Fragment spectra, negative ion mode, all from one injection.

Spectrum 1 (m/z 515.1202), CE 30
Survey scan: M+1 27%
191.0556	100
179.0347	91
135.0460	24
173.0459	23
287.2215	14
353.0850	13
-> Tentatively 3,4-di-O-caffeoylquinic acid, O=C(C=Cc1ccc(O)c(O)c1)OC1CC(O)(C(=O)O)CC(O)C1OC(=O)C=Cc1ccc(O)c(O)c1 (C25H24O12, [M-H]-). Likely class: Organooxygen compounds. Confidence 0.70. It comes off at 6.3 min.
Structure candidates for C25H24O12 [M-H]-, most likely first: 3,4-di-O-caffeoylquinic acid, O=C(C=Cc1ccc(O)c(O)c1)OC1CC(O)(C(=O)O)CC(O)C1OC(=O)C=Cc1ccc(O)c(O)c1 70% | Isochlorogenic acid A, O=C(C=Cc1ccc(O)c(O)c1)OC1CC(O)(C(=O)O)CC(OC(=O)C=Cc2ccc(O)c(O)c2)C1O 5% | other 25%
Peaks: 135.0460: C8H7O2- | 173.0459: C7H9O5- | 179.0347: C9H7O4- | 191.0556: C7H11O6-

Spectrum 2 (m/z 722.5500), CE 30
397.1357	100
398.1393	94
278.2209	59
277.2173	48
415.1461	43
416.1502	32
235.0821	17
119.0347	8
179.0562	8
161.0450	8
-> No confident match or formula. The spectrum may be mixed. It comes off at 6.3 min.

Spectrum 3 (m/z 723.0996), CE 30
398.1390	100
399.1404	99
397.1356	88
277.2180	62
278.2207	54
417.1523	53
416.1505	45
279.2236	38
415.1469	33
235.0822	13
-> No annotation. The spectrum may be mixed. It comes off at 6.4 min.

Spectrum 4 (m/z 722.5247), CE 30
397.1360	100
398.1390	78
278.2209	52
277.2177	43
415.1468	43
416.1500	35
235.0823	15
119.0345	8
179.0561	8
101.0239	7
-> Low-mass fragments fit 101.0239 C4H5O3-. The spectrum may be mixed. It comes off at 6.4 min.

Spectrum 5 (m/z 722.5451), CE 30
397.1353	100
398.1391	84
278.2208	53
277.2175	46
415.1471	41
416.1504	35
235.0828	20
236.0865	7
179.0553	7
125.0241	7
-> Low-mass fragments fit 125.0241 C6H5O3-. The spectrum may be mixed. It comes off at 6.4 min.

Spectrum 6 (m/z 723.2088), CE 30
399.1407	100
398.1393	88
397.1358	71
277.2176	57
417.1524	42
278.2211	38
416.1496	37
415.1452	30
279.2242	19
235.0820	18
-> No confident match or formula. The spectrum may be mixed. It comes off at 6.4 min.

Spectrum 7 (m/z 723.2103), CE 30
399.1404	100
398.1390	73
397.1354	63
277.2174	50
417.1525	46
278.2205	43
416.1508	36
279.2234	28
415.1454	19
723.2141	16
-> No confident match or formula. The spectrum may be mixed. It comes off at 6.5 min.

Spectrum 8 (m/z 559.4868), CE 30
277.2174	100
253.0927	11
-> Ranked ion formulas (unconfirmed): C35H63N2O3-, score 0.16. The spectrum may be mixed. It comes off at 6.6 min.

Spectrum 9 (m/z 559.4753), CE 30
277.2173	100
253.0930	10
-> Tentatively CCC=CCC=CCC=CCCCCCCCC(=O)OC(CCCCCCCC)CCCCCCCCC(=O)O or a related isomer (C36H64O4, [M-H]-). Likely class: Fatty Acyls. Confidence 0.52. The spectrum may be mixed. It comes off at 6.7 min.
Structure candidates for C36H64O4 [M-H]-, most likely first: CCC=CCC=CCC=CCCCCCCCC(=O)OC(CCCCCCCCCCCCCCC)CC(=O)O 30% | CCC=CCC=CCC=CCCCCCCCC(=O)OC(CCCCCC)CCCCCCCCCCC(=O)O 7% | CCC=CCC=CCC=CCCCCCCCC(=O)OC(CCCCCCCCC)CCCCCCCC(=O)O 6% | CCC=CCC=CCC=CCCCCCCCC(=O)OC(CCCCCCCCCCCCCCCC)C(=O)O 4% | CCC=CCC=CCC=CCCCCCCCC(=O)OC(CCCCCCCC)CCCCCCCCC(=O)O 3% | other 50%
Peaks: 277.2173: C18H29O2-

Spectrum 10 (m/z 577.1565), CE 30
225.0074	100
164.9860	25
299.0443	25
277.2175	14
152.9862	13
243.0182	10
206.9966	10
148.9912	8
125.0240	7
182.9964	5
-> Ranked ion formulas (unconfirmed): C31H29O9S-, score 0.10. The spectrum may be mixed. It comes off at 6.7 min.

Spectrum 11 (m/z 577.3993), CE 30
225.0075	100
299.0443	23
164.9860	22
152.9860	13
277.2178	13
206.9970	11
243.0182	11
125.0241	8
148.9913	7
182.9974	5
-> Ranked ion formulas (unconfirmed): C29H58N2O7P-, score 0.15. Low-mass fragments fit 125.0241 C6H5O3-. The spectrum may be mixed. It comes off at 6.7 min.

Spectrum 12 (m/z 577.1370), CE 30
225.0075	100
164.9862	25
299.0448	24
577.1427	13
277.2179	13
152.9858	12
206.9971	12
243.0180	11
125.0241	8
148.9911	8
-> Ranked ion formulas (unconfirmed): C27H29O12S-, score 0.26. Low-mass fragments fit 125.0241 C6H5O3-. The spectrum may be mixed. It comes off at 6.7 min.

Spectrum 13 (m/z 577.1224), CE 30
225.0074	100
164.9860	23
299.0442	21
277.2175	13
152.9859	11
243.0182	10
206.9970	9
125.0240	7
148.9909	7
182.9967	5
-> Ranked ion formulas (unconfirmed): C23H29O15S-, score 0.45. The spectrum may be mixed. It comes off at 6.8 min.

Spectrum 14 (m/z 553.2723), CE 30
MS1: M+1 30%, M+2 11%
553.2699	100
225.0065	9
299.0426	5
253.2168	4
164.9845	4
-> Tentatively CCCCCCC=CCCCCCCCC(=O)OC(CO)COC1OC(CS(=O)(=O)O)C(O)C(O)C1O or a related isomer (C25H46O11S, [M-H]-). Likely class: Glycerolipids. Confidence 0.52. It comes off at 6.9 min.
Peaks: 225.0065: C6H9O7S- | 253.2168: C16H29O2- | 299.0426: C9H15O9S- | 553.2699: C25H45O11S- (precursor)

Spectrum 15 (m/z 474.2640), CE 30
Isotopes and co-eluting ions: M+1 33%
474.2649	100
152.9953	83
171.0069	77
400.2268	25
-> Tentative composition C23H41NO7P-. Likely class: Glycerophospholipids. Confidence 0.78. It comes off at 6.9 min.
Peaks: 152.9953: C3H6O5P- | 171.0069: C3H8O6P- | 400.2268: C20H35NO5P- (C3H6O2 lost) | 474.2649: C23H41NO7P- (precursor)

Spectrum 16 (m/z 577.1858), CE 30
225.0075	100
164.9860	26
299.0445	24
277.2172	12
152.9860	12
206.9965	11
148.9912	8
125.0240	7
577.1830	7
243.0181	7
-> Ranked ion formulas (unconfirmed): C27H33N2O10S-, score 0.09. The spectrum may be mixed. It comes off at 6.9 min.

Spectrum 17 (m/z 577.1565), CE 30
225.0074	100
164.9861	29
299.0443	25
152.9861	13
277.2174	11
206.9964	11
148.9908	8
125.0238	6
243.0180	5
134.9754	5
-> Ranked ion formulas (unconfirmed): C31H29O9S-, score 0.12. The spectrum may be mixed. It comes off at 6.9 min.

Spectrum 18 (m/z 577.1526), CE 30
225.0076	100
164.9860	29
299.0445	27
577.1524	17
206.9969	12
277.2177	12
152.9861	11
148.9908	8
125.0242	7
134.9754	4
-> Ranked ion formulas (unconfirmed): C31H29O9S-, score 0.10. Low-mass fragments fit 125.0242 C6H5O3-. The spectrum may be mixed. It comes off at 6.9 min.

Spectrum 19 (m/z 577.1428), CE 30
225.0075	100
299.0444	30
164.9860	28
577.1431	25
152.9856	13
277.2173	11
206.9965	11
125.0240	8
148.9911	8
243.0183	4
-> Ranked ion formulas (unconfirmed): C24H33O12S2-, score 0.67. Top candidate: [M-H]- of C24H34O12S2. If C24H33O12S2-: peaks explained: 299.0444 C9H15O9S-, 277.2173 C18H29O2-, 243.0183 C6H11O8S-, 225.0075 C6H9O7S-, 206.9965 C6H7O6S-, 164.9860 C4H5O5S-, 152.9856 C3H5O5S-, 148.9911 C4H5O4S-, 125.0240 C6H5O3-. The spectrum may be mixed. It comes off at 6.9 min.

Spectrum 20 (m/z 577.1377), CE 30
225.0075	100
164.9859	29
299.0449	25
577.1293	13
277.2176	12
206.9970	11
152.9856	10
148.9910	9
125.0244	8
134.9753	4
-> Ranked ion formulas (unconfirmed): C27H29O12S-, score 0.28. Low-mass fragments fit 125.0244 C6H5O3-. The spectrum may be mixed. It comes off at 6.9 min.

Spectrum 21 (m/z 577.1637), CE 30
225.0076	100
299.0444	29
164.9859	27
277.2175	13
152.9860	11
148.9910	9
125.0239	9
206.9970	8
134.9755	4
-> Ranked ion formulas (unconfirmed): C19H34N2O16P-, score 0.36. The spectrum may be mixed. It comes off at 7.0 min.

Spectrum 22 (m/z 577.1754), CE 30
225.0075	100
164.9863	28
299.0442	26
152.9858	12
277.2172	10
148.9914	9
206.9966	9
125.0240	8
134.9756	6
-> Ranked ion formulas (unconfirmed): C28H33O11S-, score 0.73. Top candidate: [M-H]- of C28H34O11S. If C28H33O11S-: main product ions: 299.0442 C9H15O9S-, 225.0075 C6H9O7S-, 206.9966 C6H7O6S-, 164.9863 C4H5O5S-, 152.9858 C3H5O5S-, 148.9914 C4H5O4S-, 134.9756 C3H3O4S-, 125.0240 C6H5O3-. The spectrum may be mixed. It comes off at 7.0 min.

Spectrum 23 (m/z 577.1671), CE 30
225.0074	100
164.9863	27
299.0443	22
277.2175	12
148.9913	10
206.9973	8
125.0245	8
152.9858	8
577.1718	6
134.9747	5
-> Ranked ion formulas (unconfirmed): C18H35N4O13P2-, score 0.19. Low-mass fragments fit 125.0245 C6H5O3-. The spectrum may be mixed. It comes off at 7.0 min.

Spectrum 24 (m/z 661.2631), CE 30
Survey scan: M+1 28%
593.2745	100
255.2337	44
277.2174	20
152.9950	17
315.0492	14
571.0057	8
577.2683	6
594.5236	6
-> Likely the lipid LPI 18:3 (C27H47O12P, [M-H+HCOONa]-). This ion alone may not settle the call. Confidence 0.82. It comes off at 7.0 min.
Peaks: 255.2337: C16H31O2- | 277.2174: C18H29O2- | 593.2745: C27H46O12P- (CHNaO2 lost)

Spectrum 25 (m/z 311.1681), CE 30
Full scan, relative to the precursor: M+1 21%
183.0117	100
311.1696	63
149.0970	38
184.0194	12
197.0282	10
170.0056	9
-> Tentative composition C17H27O3S-. Likely class: Benzene and substituted derivatives. Confidence 0.53. It comes off at 7.1 min.
Structure candidates for C17H28O3S [M-H]-, most likely first: 4-undecylbenzenesulfonic acid, CCCCCCCCCCCc1ccc(S(=O)(=O)O)cc1 42% | other 58%
Peaks: 149.0970: C10H13O- | 183.0117: C8H7O3S- | 184.0194: C8H8O3S-• | 197.0282: C9H9O3S- | 311.1696: C17H27O3S- (precursor)

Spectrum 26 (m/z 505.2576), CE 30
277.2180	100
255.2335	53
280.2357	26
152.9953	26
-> A weak lead: LPG 18:3, C24H43O9P, [M-H]-. Confidence 0.51. The spectrum may be mixed. It comes off at 7.1 min.
Peaks: 152.9953: C3H6O5P- | 255.2335: C16H31O2- | 277.2180: C18H29O2-

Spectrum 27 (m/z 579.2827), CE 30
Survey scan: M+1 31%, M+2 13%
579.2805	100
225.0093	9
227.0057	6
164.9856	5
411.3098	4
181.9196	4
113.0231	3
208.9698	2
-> Composition C27H47O11S-; not identified further. A better scan would help confirm this. It comes off at 7.1 min.

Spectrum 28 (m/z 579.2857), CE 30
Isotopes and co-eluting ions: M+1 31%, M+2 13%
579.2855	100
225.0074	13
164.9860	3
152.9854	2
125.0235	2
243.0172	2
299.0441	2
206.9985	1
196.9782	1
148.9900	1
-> Likely the lipid SQMG 18:2 (C27H48O11S, [M-H]-). Confidence 0.73. It comes off at 7.2 min.
Peaks: 125.0235: C6H5O3- | 152.9854: C3H5O5S- | 164.9860: C4H5O5S- | 206.9985: C2H7O11- | 225.0074: C6H9O7S- | 243.0172: C6H11O8S- | 299.0441: C9H15O9S- | 579.2855: C27H47O11S- (precursor)

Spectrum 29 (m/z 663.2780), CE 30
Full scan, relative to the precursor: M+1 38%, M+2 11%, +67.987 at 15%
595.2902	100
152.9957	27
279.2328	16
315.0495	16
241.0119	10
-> Likely the lipid LPI 18:2 (C27H49O12P, [M-H+HCOONa]-). This ion alone may not settle the call. Confidence 0.87. It comes off at 7.2 min.
Peaks: 279.2328: C18H31O2- | 595.2902: C27H48O12P- (CHNaO2 lost)

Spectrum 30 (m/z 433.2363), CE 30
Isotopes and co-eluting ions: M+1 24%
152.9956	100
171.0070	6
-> Likely the lipid LPA 18:2 (C21H39O7P, [M-H]-). Confidence 0.83. It comes off at 7.3 min.
Peaks: 152.9956: C3H6O5P- | 171.0070: C3H8O6P-

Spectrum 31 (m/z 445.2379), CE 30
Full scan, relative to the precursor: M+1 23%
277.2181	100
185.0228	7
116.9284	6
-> Tentative composition C22H38O7P-. This ion alone may not settle the call. Confidence 0.75. It comes off at 7.3 min.
Peaks: 185.0228: C4H10O6P- | 277.2181: C18H29O2-

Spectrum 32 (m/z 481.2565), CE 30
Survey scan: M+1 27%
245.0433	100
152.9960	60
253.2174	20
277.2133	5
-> A weak lead: LPG 16:1, C22H43O9P, [M-H]-. Confidence 0.51. It comes off at 7.3 min.
Peaks: 152.9960: C3H6O5P- | 245.0433: C6H14O8P- | 253.2174: C16H29O2-

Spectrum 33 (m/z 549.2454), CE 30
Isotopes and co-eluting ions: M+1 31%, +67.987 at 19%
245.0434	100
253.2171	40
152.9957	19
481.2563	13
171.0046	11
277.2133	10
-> Likely the lipid LPA 18:1 (C21H41O7P, [M+CF3COO]-). This ion alone may not settle the call. Confidence 0.76. It comes off at 7.4 min.
Peaks: 253.2171: C16H29O2-

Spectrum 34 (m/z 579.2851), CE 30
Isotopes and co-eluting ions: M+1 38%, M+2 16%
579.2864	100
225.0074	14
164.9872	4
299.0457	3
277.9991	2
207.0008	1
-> A weak lead: SQMG 18:2, C27H48O11S, [M-H]-. A better scan would help confirm this. Confidence 0.68. It comes off at 7.5 min.
Peaks: 225.0074: C6H9O7S- | 579.2864: C27H47O11S- (precursor)

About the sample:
Species: Ipomoea batatas
Instrument: Shimadzu LCMS-9030
Study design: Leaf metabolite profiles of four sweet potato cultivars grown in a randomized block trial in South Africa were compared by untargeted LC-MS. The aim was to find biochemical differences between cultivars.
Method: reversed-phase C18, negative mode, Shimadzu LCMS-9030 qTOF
Material: leaves
Strain: Blesbok
Extract: 80% methanol
Sample: number: 2
Study: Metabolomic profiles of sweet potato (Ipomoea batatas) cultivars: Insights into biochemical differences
